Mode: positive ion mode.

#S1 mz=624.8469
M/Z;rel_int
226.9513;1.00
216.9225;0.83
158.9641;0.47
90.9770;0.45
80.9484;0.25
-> Reads as inorganic or metal-containing ion. Estimated probability 0.80. RT = 4785 s

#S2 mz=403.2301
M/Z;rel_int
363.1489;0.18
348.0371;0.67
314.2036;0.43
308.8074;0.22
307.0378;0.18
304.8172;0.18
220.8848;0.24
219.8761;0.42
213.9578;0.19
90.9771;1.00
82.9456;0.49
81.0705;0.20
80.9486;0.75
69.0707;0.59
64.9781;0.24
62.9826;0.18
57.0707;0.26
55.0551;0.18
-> Tentative composition C18H36NaO8+. This scan alone may not settle the call. Some main peaks are unassigned, so the spectrum may be mixed. RT = 4785 s

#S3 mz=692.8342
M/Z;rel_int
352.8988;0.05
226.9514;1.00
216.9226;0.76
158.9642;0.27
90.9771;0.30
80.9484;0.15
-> Reads as inorganic or metal-containing ion. Estimated probability 0.80. RT = 4785 s

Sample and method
Species: Bathymodiolus gladius
Mass spectrometer: Q Exactive
Preparation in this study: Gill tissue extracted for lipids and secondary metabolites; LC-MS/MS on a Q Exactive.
This injection: material: gill tissue
Data set: Bathymodiolus comp
Accession: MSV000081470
